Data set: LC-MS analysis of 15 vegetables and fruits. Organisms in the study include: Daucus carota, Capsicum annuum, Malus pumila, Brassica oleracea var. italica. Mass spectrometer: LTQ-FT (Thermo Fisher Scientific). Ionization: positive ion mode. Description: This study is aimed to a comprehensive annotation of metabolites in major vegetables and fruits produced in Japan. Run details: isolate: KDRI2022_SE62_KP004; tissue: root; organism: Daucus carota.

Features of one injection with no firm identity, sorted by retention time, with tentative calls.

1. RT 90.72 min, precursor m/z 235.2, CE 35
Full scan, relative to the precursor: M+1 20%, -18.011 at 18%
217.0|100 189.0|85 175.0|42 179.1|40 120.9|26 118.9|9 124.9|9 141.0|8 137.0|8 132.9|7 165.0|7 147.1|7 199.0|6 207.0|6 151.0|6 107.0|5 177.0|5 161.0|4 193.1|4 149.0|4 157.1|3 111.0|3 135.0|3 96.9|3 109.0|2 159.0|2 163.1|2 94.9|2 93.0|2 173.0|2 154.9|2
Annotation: Ion formula probably C15H23O2+. This spectrum alone may not be enough to confirm it.

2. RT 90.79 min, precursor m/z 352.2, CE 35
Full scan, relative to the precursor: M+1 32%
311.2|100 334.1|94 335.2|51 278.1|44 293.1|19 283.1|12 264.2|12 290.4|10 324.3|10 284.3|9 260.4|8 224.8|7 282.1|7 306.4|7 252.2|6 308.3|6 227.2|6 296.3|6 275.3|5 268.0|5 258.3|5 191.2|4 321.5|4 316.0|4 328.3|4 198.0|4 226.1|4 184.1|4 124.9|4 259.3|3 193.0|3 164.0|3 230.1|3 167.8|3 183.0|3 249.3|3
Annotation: Ion formula probably C20H34NO4+. This spectrum alone may not be enough to confirm it.

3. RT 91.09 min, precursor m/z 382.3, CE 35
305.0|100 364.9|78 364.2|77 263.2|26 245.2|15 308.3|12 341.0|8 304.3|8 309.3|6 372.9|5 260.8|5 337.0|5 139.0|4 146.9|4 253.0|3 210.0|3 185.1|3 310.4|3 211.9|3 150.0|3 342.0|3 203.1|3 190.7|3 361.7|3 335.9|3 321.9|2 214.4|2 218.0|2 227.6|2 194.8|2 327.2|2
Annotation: Ion formula probably C21H36NO5+. This spectrum alone may not be enough to confirm it.

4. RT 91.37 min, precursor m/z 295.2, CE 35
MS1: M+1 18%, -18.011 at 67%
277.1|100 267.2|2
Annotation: Ion formula probably C18H31O3+. This spectrum alone may not be enough to confirm it.

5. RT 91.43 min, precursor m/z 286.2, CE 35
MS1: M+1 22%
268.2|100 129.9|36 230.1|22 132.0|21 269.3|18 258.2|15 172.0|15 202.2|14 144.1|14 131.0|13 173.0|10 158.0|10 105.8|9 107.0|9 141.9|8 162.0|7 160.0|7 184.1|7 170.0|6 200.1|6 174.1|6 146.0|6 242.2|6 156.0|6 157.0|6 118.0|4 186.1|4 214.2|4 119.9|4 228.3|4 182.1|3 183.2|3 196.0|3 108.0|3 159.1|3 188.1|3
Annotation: Ion formula probably C19H28NO+. This spectrum alone may not be enough to confirm it.

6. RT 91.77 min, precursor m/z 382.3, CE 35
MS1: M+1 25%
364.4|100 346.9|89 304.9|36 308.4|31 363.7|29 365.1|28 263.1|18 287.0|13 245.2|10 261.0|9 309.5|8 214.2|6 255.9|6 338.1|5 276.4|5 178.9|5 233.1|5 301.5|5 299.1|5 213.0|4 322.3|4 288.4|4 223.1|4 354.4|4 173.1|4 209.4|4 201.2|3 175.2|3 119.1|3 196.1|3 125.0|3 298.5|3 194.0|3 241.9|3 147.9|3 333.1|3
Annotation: Ion formula probably C21H36NO5+. This spectrum alone may not be enough to confirm it.

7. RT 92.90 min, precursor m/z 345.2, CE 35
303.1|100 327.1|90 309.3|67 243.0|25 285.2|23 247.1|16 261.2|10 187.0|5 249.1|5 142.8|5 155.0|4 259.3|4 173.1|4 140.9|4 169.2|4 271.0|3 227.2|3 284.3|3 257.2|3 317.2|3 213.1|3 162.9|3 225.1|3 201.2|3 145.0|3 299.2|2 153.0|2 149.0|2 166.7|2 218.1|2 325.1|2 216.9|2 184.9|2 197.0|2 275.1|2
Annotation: Ion formula probably C21H29O4+. This spectrum alone may not be enough to confirm it. The spectrum may be mixed.

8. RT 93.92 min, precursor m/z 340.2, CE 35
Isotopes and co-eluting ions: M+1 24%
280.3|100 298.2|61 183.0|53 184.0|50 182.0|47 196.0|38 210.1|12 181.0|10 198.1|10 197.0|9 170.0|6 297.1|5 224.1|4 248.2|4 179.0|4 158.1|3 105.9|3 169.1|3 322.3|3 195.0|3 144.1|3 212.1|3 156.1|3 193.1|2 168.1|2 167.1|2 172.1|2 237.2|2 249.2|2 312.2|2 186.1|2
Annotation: Ion formula probably C22H30NO2+. This spectrum alone may not be enough to confirm it.

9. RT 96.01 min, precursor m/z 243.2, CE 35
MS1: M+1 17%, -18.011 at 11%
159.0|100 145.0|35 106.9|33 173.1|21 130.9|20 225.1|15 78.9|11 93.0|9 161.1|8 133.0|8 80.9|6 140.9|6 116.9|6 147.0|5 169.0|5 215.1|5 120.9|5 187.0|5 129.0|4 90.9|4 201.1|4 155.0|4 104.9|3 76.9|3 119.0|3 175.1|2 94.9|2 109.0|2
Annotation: Ion formula probably C17H23O+. This spectrum alone may not be enough to confirm it.

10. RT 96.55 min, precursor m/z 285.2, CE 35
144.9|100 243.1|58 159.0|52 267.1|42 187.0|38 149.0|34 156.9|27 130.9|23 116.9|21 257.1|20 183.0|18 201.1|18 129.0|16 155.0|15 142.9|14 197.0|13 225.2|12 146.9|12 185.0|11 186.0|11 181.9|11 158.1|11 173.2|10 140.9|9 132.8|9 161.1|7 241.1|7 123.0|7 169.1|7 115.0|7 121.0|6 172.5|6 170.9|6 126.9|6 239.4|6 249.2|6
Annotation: Ion formula probably C19H25O2+. This spectrum alone may not be enough to confirm it.

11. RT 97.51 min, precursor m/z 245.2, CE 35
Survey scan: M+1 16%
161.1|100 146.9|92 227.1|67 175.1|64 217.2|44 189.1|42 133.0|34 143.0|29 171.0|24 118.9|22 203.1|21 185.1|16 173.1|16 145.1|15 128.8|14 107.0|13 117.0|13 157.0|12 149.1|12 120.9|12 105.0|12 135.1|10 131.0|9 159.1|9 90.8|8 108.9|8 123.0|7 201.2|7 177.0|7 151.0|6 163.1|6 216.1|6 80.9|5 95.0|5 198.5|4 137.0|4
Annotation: Ion formula probably C17H25O+. This spectrum alone may not be enough to confirm it.

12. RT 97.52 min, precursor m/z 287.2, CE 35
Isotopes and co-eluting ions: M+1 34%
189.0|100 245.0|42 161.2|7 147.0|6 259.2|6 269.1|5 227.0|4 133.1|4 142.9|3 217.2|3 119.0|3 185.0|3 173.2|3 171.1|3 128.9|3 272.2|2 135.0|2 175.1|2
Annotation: Ion formula probably C19H27O2+. This spectrum alone may not be enough to confirm it.

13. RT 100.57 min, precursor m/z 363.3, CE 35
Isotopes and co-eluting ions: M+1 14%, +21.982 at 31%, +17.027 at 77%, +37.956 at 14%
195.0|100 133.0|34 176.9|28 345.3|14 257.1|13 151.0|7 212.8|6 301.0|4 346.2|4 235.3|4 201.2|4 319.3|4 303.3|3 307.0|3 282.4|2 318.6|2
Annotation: Ion formula probably C20H43O5+. This spectrum alone may not be enough to confirm it.

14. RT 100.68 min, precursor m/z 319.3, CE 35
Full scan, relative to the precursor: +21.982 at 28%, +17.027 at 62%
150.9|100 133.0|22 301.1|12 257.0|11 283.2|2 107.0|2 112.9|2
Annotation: Ion formula probably C18H39O4+. This spectrum alone may not be enough to confirm it.

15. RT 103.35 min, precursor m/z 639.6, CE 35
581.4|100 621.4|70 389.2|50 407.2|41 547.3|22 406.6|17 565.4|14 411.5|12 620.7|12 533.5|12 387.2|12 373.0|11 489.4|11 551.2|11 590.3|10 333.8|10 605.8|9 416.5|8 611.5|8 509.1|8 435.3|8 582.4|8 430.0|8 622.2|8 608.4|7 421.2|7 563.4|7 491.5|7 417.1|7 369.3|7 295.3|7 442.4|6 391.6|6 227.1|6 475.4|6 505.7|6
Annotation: Ion formula probably C38H75N2O5+. This spectrum alone may not be enough to confirm it.

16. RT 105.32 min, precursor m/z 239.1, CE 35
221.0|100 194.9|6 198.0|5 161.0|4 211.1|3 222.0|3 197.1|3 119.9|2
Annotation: Ion formula probably C14H11N2O2+. This spectrum alone may not be enough to confirm it.
